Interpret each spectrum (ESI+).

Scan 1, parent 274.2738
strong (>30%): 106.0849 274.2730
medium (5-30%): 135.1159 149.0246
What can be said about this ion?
Ion formula C16H36NO2+; adduct and structure open. A better scan would help confirm this. RT 642 s.

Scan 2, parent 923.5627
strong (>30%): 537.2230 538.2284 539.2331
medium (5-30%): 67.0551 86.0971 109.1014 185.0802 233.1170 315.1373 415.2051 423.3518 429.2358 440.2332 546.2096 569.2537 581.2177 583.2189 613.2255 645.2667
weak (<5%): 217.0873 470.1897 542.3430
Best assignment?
Fragments with one fitting formula: 109.1014 C8H13+, 86.0971 C5H12N+. Commonly read as 86.0971 (leucine or isoleucine immonium), though other structures fit. RT 644 s.

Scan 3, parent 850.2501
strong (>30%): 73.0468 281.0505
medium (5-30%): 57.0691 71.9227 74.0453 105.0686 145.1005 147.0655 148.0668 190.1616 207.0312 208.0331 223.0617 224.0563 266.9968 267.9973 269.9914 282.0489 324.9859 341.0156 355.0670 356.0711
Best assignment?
Fragments with one fitting formula: 145.1005 C11H13+, 57.0691 C4H9+. RT 644 s.

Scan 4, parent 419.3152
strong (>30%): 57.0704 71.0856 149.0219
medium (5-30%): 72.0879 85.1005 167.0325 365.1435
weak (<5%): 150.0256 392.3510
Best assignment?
Fragments with one fitting formula: 85.1005 C6H13+, 71.0856 C5H11+, 57.0704 C4H9+. RT 645 s.

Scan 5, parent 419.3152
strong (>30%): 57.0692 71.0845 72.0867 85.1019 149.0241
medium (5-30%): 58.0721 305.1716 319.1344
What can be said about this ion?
Fragments with one fitting formula: 85.1019 C6H13+, 57.0692 C4H9+. RT 646 s.

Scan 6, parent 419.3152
strong (>30%): 149.0226 [C8H5O3+]
medium (5-30%): 57.0717 71.0842 85.0998 121.0266 150.0278
weak (<5%): 405.3016 [C25H41O4+ (CH2 lost)]
What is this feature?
Ion C26H43O4+, likely [M+H]+ of C26H42O4; structure open. A better scan would help confirm this. RT 646 s.
Ranked candidates for C26H42O4 [M+H]+: Diisononyl phthalate, CC(C)CCCCCCOC(=O)c1ccccc1C(=O)OCCCCCCC(C)C, p=30%; Octyl decyl phthalate, CCCCCCCCCCOC(=O)c1ccccc1C(=O)OCCCCCCCC, p=5%; CC(C)CCCCCCCCOC(=O)c1ccccc1C(=O)OCCCCC(C)C, p=4%; Dinonyl phthalate, CCCCCCCCCOC(=O)c1ccccc1C(=O)OCCCCCCCCC, p=3%; not listed, p=58%

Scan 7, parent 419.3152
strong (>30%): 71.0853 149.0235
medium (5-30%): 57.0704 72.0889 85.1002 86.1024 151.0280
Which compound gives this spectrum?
Formula candidates: C26H43O4+ (score 0.83, explains 72%). The first would be C26H42O4 as [M+H]+. Under C26H43O4+: peaks explained: 149.0235 C8H5O3+, 85.1002 C6H13+, 71.0853 C5H11+, 57.0704 C4H9+. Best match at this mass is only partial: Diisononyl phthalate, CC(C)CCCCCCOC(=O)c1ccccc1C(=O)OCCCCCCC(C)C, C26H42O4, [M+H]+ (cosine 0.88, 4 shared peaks). RT 648 s.

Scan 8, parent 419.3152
strong (>30%): 57.0691 [C4H9+] 121.0277 [C7H5O2+]
medium (5-30%): 71.0865 93.0316 149.0228 [C8H5O3+]
Identity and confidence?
[M+H]+ of C26H42O4; a weak lead is Octyl decyl phthalate, CCCCCCCCCCOC(=O)c1ccccc1C(=O)OCCCCCCCC or something close to it. Class: Benzene and substituted derivatives. RT 648 s.
Ranked candidates for C26H42O4 [M+H]+: Diisononyl phthalate, CC(C)CCCCCCOC(=O)c1ccccc1C(=O)OCCCCCCC(C)C, p=16%; Octyl decyl phthalate, CCCCCCCCCCOC(=O)c1ccccc1C(=O)OCCCCCCCC, p=3%; CC(C)CCCCCCCOC(=O)c1ccccc1C(=O)OCCCCCC(C)C, p=3%; not listed, p=78%

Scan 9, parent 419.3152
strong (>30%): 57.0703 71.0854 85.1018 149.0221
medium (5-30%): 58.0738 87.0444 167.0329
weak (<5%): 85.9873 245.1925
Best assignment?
Fragments with one fitting formula: 87.0444 C4H7O2+, 85.1018 C6H13+, 71.0854 C5H11+, 57.0703 C4H9+. RT 649 s.

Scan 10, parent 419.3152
strong (>30%): 57.0701 [C4H9+] 71.0874 86.1026 149.0230 [C8H5O3+]
medium (5-30%): 150.0243
Annotation?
Ion C26H43O4+, likely [M+H]+ of C26H42O4; structure open. Class: Benzene and substituted derivatives. RT 649 s.
Ranked candidates for C26H42O4 [M+H]+: Diisononyl phthalate, CC(C)CCCCCCOC(=O)c1ccccc1C(=O)OCCCCCCC(C)C, p=26%; Octyl decyl phthalate, CCCCCCCCCCOC(=O)c1ccccc1C(=O)OCCCCCCCC, p=7%; Dinonyl phthalate, CCCCCCCCCOC(=O)c1ccccc1C(=O)OCCCCCCCCC, p=5%; CC(C)CCCCCCCCOC(=O)c1ccccc1C(=O)OCCCCC(C)C, p=5%; CC(C)CCCCCCCOC(=O)c1ccccc1C(=O)OCCCCCC(C)C, p=3%; not listed, p=54%

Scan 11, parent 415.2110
strong (>30%): 107.0698 [C4H11O3+] 119.0855 [C9H11+]
medium (5-30%): 120.0890 343.8329
weak (<5%): 360.1536
Best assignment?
Ion formula probably C24H31O6+. RT 651 s.
Ranked candidates: Schizandrin, COc1cc2c(c(OC)c1OC)-c1c(cc(OC)c(OC)c1OC)CC(C)(O)C(C)C2 as [M+H-H2O]+, p=29%; Dimethyldibenzylidene sorbitol, Cc1ccc(C2OC3COC(c4ccc(C)c(C)c4)OC3C(C(O)CO)O2)cc1C as [M+H]+, p=4%; not listed, p=67%

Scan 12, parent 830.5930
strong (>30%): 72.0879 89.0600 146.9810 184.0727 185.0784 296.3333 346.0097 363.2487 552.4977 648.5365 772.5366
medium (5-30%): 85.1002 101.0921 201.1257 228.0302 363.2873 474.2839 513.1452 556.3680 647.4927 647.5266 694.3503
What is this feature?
Fragments with one fitting formula: 89.0600 C4H9O2+, 85.1002 C6H13+. Commonly read as 89.0600 (polyethylene glycol unit), though other structures fit. RT 652 s.

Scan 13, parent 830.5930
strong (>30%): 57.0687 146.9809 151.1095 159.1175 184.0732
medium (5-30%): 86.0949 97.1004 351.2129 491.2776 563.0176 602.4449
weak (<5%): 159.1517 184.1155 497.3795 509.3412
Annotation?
Fragments with one fitting formula: 159.1175 C12H15+, 97.1004 C7H13+. RT 652 s.

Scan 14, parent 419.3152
strong (>30%): 57.0708 [C4H9+] 149.0223 [C8H5O3+] 150.0240
medium (5-30%): 71.0848 [C5H11+] 85.1024 97.1005 [C7H13+] 133.0999 144.0191
Identity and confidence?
Ion C26H43O4+, likely [M+H]+ of C26H42O4; structure open. A better scan would help confirm this. RT 652 s.

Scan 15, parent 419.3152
strong (>30%): 57.0694 [C4H9+] 71.0867 121.0271 149.0225 [C8H5O3+]
medium (5-30%): 93.0325 [C6H5O+] 315.0133
weak (<5%): 132.0874 149.0585
What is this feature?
Ion formula C26H43O4+; adduct and structure open. Class: Benzene and substituted derivatives. A better scan would help confirm this. RT 653 s.
Ranked candidates for C26H42O4 [M+H]+: Diisononyl phthalate, CC(C)CCCCCCOC(=O)c1ccccc1C(=O)OCCCCCCC(C)C, p=23%; Octyl decyl phthalate, CCCCCCCCCCOC(=O)c1ccccc1C(=O)OCCCCCCCC, p=6%; Dinonyl phthalate, CCCCCCCCCOC(=O)c1ccccc1C(=O)OCCCCCCCCC, p=5%; CC(C)CCCCCCCCOC(=O)c1ccccc1C(=O)OCCCCC(C)C, p=4%; CC(C)CCCCCCCOC(=O)c1ccccc1C(=O)OCCCCCC(C)C, p=3%; not listed, p=59%

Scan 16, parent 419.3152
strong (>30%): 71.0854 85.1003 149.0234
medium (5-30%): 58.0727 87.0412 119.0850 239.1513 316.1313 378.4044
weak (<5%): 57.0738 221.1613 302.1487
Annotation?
Formula candidates: C26H43O4+ (score 0.77, explains 51%). The first would be C26H42O4 as [M+H]+. Under C26H43O4+: fragment formulas: 149.0234 C8H5O3+, 119.0850 C9H11+, 85.1003 C6H13+, 71.0854 C5H11+. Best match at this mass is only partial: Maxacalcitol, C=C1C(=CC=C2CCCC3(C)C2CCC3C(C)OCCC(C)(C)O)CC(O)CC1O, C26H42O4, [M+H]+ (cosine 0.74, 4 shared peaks). RT 654 s.

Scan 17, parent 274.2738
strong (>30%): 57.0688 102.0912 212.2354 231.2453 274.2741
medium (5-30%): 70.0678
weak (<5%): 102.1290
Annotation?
Ion formula C16H36NO2+; adduct and structure open. RT 654 s.

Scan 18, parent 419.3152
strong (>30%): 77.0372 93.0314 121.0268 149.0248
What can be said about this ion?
Ion C26H43O4+, likely [M+H]+ of C26H42O4; structure open. Much of the strong signal is not assigned to this ion. RT 656 s.

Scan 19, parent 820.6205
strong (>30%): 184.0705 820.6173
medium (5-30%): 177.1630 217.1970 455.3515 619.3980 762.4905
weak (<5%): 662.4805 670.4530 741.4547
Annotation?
Ion formula probably C48H87NO7P+. RT 656 s.

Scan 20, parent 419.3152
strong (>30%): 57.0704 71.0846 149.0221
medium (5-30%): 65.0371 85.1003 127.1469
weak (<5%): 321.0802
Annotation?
Ion formula C26H43O4+; adduct and structure open. A better scan would help confirm this. RT 657 s.

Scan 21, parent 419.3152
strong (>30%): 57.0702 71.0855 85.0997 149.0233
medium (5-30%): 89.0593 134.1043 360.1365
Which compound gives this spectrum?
Fragments with one fitting formula: 89.0593 C4H9O2+, 71.0855 C5H11+, 57.0702 C4H9+. RT 657 s.

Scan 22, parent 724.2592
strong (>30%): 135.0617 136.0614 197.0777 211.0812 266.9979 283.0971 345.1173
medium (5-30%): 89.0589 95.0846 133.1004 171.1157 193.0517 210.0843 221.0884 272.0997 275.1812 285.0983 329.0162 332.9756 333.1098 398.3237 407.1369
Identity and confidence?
Fragments with one fitting formula: 133.1004 C10H13+, 95.0846 C7H11+, 89.0589 C4H9O2+. RT 658 s.

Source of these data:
Organism or sample type: Tunicata
Mass spectrometer: 6545 Q-TOF LC/MS
Study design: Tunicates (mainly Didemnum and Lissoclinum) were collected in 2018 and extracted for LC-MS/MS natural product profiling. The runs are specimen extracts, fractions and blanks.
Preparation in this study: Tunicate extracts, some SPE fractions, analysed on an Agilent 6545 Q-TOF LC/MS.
Method: Agilent 6545 Q-TOF LC/MS
Material: tunicate
Dataset: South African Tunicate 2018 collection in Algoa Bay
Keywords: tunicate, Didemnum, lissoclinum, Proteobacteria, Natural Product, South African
